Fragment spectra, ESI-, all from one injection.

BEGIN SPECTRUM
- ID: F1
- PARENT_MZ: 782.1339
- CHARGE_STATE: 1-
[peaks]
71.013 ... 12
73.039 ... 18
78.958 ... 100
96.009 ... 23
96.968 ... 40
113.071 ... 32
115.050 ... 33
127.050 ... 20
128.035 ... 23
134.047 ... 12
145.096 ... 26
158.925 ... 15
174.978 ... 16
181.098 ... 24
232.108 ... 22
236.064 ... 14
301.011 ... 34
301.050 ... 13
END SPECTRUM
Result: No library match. Formula: undetermined.

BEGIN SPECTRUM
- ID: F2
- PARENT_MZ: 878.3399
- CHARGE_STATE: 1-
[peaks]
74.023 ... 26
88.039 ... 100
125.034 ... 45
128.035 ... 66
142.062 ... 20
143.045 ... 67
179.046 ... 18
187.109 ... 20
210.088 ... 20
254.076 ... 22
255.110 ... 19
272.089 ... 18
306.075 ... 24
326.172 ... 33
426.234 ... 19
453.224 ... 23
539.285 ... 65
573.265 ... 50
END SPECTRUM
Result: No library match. Formula: undetermined.

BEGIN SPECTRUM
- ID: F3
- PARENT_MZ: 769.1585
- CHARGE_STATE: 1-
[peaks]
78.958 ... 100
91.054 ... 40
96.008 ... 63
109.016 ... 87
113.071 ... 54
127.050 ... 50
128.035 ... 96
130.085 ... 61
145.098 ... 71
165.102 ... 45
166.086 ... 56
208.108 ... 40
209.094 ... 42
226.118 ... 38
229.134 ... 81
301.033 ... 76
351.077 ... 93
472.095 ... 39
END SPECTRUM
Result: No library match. Formula: undetermined.

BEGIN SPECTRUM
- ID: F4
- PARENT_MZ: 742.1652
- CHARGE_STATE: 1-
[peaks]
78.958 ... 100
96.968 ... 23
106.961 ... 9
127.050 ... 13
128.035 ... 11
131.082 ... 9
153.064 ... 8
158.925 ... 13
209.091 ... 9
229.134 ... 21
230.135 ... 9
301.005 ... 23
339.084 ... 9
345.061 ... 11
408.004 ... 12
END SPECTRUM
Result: Likely formula C24H39N7O14P2S ([M-H]-, ion C24H38N7O14P2S-).
Structure candidates for C24H39N7O14P2S [M-H]-, most likely first: 19% CCC(=O)SCCNC(=O)CCNC(=O)C(O)C(C)(C)COP(=O)(O)OP(=O)(O)OCC1OC(n2cnc3c(N)ncnc32)C(O)C1O (in silico) | 81% none of these
Assigned peaks: 131.082 C5H11N2O2- | 128.035 C5H6NO3- | 127.050 C5H7N2O2- | 96.968 H2O4P- | 78.958 O3P-

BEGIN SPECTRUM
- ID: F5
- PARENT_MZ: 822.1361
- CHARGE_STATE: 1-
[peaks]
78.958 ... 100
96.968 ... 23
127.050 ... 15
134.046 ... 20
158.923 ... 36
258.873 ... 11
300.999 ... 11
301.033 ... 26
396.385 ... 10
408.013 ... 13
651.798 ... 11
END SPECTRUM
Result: Likely formula C24H40N7O17P3S ([M-H]-, ion C24H39N7O17P3S-). Likely class: Fatty Acyls.
Structure candidates for C24H40N7O17P3S [M-H]-, most likely first: 28% Propionyl-CoA, CCC(=O)SCCNC(=O)CCNC(=O)C(O)C(C)(C)COP(=O)(O)OP(=O)(O)OCC1OC(n2cnc3c(N)ncnc32)C(O)C1OP(=O)(O)O | 16% CC(=O)CSCCNC(=O)CCNC(=O)C(O)C(C)(C)COP(=O)(O)OP(=O)(O)OCC1OC(n2cnc3c(N)ncnc32)C(O)C1OP(=O)(O)O | 3% CSC(=O)CCCNC(=O)CCNC(=O)C(O)C(C)(C)COP(=O)(O)OP(=O)(O)OCC1OC(n2cnc3c(N)ncnc32)C(O)C1OP(=O)(O)O | 53% none of these
Assigned peaks: 127.050 C5H7N2O2- | 96.968 H2O4P- | 78.958 O3P-

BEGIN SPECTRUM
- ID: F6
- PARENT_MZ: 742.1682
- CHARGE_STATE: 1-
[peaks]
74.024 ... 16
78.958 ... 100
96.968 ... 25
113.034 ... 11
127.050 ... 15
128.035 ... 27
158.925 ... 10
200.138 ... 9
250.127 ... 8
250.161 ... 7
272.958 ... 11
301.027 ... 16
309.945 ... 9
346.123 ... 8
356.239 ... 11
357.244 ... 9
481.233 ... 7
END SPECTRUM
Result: Likely formula C24H39N7O14P2S ([M-H]-, ion C24H38N7O14P2S-). Likely class: Fatty Acyls.
Structure candidates for C24H39N7O14P2S [M-H]-, most likely first: 19% CCC(=O)SCCNC(=O)CCNC(=O)C(O)C(C)(C)COP(=O)(O)OP(=O)(O)OCC1OC(n2cnc3c(N)ncnc32)C(O)C1O (in silico) | 81% none of these
Assigned peaks: 250.127 C10H20NO6- | 128.035 C5H6NO3- | 127.050 C5H7N2O2- | 96.968 H2O4P- | 78.958 O3P- | 74.024 C2H4NO2-

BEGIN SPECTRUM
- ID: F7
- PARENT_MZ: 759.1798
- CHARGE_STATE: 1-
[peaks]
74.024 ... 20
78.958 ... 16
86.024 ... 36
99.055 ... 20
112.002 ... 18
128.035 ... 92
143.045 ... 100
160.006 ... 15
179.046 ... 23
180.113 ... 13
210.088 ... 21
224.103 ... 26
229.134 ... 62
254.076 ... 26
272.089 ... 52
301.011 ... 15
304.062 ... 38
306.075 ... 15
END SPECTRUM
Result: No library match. Formula: undetermined.

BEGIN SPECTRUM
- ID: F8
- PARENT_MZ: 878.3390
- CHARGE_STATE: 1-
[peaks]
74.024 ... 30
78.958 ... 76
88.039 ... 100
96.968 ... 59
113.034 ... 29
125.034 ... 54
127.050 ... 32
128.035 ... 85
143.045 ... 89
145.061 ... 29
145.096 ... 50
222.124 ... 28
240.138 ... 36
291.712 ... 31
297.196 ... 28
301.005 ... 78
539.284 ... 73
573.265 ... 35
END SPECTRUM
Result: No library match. Formula: undetermined.

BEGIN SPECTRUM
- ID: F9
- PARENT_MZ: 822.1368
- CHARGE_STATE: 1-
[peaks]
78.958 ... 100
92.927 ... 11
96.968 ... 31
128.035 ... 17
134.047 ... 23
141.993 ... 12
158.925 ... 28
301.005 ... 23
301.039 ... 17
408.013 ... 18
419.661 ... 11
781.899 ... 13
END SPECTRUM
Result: [M-H]- of C24H40N7O17P3S; probably Propionyl-CoA, CCC(=O)SCCNC(=O)CCNC(=O)C(O)C(C)(C)COP(=O)(O)OP(=O)(O)OCC1OC(n2cnc3c(N)ncnc32)C(O)C1OP(=O)(O)O or a near isomer. This scan alone may not settle the call.
Structure candidates for C24H40N7O17P3S [M-H]-, most likely first: 24% Propionyl-CoA, CCC(=O)SCCNC(=O)CCNC(=O)C(O)C(C)(C)COP(=O)(O)OP(=O)(O)OCC1OC(n2cnc3c(N)ncnc32)C(O)C1OP(=O)(O)O | 13% CC(=O)CSCCNC(=O)CCNC(=O)C(O)C(C)(C)COP(=O)(O)OP(=O)(O)OCC1OC(n2cnc3c(N)ncnc32)C(O)C1OP(=O)(O)O | 8% CSC(=O)CCCNC(=O)CCNC(=O)C(O)C(C)(C)COP(=O)(O)OP(=O)(O)OCC1OC(n2cnc3c(N)ncnc32)C(O)C1OP(=O)(O)O | 5% CC(=O)SCCNC(=O)CCNC(=O)C(O)C(C)(C)COP(=O)(O)OP(=O)(O)OCC1OC(C)(n2cnc3c(N)ncnc32)C(O)C1OP(=O)(O)O | 50% none of these
Assigned peaks: 128.035 C5H6NO3- | 96.968 H2O4P- | 78.958 O3P-

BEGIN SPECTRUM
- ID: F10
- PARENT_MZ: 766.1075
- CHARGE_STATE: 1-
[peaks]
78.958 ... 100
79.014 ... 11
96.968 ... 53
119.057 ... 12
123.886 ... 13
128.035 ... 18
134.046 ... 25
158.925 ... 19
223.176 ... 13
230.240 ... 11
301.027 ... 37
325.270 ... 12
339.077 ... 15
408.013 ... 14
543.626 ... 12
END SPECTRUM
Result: [M-H]- of C21H36N7O16P3S; probably Coenzyme a, CC(C)(COP(=O)(O)OP(=O)(O)OCC1OC(n2cnc3c(N)ncnc32)C(O)C1OP(=O)(O)O)C(O)C(=O)NCCC(=O)NCCS or a near isomer.
Structure candidates for C21H36N7O16P3S [M-H]-, most likely first: 29% Coenzyme a, CC(C)(COP(=O)(O)OP(=O)(O)OCC1OC(n2cnc3c(N)ncnc32)C(O)C1OP(=O)(O)O)C(O)C(=O)NCCC(=O)NCCS | 9% CC(C)(COP(=O)(O)OP(=O)(O)OCC1OC(n2cnc3c(N)ncnc32)C(OP(=O)(O)O)C1O)C(O)C(=O)NCCC(=O)NCCS | 62% none of these
Assigned peaks: 223.176 C8H23N4O3- | 128.035 C5H6NO3- | 96.968 H2O4P- | 78.958 O3P-

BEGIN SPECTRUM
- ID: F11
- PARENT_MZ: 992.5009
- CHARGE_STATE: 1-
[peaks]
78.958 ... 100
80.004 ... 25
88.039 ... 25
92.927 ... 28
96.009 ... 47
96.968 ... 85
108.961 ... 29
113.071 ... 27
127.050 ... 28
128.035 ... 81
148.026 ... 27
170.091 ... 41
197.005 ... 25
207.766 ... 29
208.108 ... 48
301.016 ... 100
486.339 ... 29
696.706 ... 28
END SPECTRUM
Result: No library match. Formula: undetermined.

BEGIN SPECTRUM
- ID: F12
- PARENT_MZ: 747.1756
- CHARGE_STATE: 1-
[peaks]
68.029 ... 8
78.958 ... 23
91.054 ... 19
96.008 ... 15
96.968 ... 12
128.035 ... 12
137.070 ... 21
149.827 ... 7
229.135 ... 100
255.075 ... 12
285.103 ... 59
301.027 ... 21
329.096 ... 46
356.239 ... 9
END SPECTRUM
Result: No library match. Formula: undetermined.

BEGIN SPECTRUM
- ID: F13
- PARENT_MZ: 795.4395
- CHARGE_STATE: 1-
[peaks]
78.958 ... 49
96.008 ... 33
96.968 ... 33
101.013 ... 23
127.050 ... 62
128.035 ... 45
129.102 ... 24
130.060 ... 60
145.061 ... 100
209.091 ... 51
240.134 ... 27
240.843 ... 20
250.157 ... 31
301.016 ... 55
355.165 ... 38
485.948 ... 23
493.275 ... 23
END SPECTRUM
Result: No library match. Formula: undetermined.

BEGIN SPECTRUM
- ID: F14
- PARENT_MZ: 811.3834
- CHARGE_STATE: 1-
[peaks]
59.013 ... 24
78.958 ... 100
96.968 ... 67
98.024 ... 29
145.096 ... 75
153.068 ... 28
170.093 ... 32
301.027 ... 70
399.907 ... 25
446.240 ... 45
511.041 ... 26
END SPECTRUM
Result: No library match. Formula: undetermined.

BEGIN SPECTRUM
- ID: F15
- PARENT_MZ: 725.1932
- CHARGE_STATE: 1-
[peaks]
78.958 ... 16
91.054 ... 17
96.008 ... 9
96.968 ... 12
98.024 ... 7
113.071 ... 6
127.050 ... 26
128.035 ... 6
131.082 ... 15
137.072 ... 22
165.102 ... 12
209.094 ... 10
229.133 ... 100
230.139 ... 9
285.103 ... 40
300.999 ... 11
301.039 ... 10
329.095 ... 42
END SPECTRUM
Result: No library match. Formula: undetermined.

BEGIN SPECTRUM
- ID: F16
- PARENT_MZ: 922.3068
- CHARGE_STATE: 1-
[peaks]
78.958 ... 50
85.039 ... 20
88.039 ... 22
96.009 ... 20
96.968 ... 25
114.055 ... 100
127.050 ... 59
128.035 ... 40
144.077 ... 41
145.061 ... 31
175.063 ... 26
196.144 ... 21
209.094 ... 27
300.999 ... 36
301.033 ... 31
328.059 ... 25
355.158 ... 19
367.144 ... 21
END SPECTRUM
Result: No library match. Formula: undetermined.

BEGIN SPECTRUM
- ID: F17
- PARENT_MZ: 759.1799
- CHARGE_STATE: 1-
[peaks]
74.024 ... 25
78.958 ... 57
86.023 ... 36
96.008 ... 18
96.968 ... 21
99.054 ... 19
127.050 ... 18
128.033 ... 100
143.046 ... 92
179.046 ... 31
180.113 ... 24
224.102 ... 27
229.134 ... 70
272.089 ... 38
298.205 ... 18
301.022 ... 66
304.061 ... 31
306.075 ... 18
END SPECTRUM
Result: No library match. Formula: undetermined.

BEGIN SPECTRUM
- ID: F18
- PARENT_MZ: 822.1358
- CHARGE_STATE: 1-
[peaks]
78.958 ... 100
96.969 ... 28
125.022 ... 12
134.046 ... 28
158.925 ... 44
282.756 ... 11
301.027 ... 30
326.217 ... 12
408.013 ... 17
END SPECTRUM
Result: Likely formula C24H40N7O17P3S ([M-H]-, ion C24H39N7O17P3S-).
Structure candidates for C24H40N7O17P3S [M-H]-, most likely first: 28% Propionyl-CoA, CCC(=O)SCCNC(=O)CCNC(=O)C(O)C(C)(C)COP(=O)(O)OP(=O)(O)OCC1OC(n2cnc3c(N)ncnc32)C(O)C1OP(=O)(O)O | 16% CC(=O)CSCCNC(=O)CCNC(=O)C(O)C(C)(C)COP(=O)(O)OP(=O)(O)OCC1OC(n2cnc3c(N)ncnc32)C(O)C1OP(=O)(O)O | 3% CSC(=O)CCCNC(=O)CCNC(=O)C(O)C(C)(C)COP(=O)(O)OP(=O)(O)OCC1OC(n2cnc3c(N)ncnc32)C(O)C1OP(=O)(O)O | 53% none of these
Assigned peaks: 125.022 C4H3N3O2-• | 96.969 H2O4P- | 78.958 O3P-

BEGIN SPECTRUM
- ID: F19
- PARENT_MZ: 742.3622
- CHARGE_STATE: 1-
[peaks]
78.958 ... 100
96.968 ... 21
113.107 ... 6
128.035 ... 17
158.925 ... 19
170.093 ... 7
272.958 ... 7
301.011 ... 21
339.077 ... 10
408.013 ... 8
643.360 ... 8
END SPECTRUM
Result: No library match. Formula: undetermined.

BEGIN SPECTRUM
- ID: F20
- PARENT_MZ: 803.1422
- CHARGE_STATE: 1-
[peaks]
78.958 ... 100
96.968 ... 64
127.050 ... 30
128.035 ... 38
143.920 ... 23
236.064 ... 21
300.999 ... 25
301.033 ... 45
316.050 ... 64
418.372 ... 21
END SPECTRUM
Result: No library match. Formula: undetermined.

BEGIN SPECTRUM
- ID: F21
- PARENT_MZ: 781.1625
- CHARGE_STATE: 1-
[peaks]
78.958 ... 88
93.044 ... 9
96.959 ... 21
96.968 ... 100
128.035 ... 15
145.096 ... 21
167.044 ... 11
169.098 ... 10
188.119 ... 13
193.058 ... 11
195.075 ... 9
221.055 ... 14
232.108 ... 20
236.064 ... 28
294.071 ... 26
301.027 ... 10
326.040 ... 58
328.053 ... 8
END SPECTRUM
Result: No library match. Formula: undetermined.

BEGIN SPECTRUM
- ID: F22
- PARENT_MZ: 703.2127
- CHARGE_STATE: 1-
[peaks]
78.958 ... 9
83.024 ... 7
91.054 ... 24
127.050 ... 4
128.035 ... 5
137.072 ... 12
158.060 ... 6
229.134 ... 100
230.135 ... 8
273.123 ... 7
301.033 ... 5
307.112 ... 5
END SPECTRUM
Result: Best ion formula, uncertain: C32H39N4O10S2-.

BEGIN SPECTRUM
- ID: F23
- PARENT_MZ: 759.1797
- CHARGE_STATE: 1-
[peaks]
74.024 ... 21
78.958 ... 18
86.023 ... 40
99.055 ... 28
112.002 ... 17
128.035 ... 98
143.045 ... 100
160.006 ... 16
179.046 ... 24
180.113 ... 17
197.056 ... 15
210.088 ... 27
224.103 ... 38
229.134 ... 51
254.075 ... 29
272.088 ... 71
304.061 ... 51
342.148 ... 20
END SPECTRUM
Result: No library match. Formula: undetermined.

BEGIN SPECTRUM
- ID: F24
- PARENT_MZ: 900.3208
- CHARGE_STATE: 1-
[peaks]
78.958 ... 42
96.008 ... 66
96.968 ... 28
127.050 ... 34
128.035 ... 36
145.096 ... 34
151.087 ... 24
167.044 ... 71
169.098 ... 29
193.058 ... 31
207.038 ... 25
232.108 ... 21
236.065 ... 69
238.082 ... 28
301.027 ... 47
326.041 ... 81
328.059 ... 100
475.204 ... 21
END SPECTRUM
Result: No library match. Formula: undetermined.

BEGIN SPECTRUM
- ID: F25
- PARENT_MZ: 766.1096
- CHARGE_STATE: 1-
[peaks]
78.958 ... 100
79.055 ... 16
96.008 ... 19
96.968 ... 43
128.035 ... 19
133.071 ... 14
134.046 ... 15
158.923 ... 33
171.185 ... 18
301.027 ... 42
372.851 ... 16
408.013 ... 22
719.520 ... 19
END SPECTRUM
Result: [M-H]- of C21H36N7O16P3S; probably Coenzyme a, CC(C)(COP(=O)(O)OP(=O)(O)OCC1OC(n2cnc3c(N)ncnc32)C(O)C1OP(=O)(O)O)C(O)C(=O)NCCC(=O)NCCS or a near isomer.
Structure candidates for C21H36N7O16P3S [M-H]-, most likely first: 29% Coenzyme a, CC(C)(COP(=O)(O)OP(=O)(O)OCC1OC(n2cnc3c(N)ncnc32)C(O)C1OP(=O)(O)O)C(O)C(=O)NCCC(=O)NCCS | 9% CC(C)(COP(=O)(O)OP(=O)(O)OCC1OC(n2cnc3c(N)ncnc32)C(OP(=O)(O)O)C1O)C(O)C(=O)NCCC(=O)NCCS | 62% none of these
Assigned peaks: 171.185 C10H23N2- | 128.035 C5H6NO3- | 96.968 H2O4P- | 96.008 C4H2NO2- | 79.055 C6H7- | 78.958 O3P-

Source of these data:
Source given for the study: Rattus norvegicus
Mass spectrometer: Thermo Q Exactive HF-X Orbitrap
Method: negative ion mode, reversed phase HSS T3
This injection: material: Rat H9C2 cell line; chromatography: Reversed phase; ACQUITY UPLC HSS T3 (100 x 2.1mm,1.8um)
Dataset: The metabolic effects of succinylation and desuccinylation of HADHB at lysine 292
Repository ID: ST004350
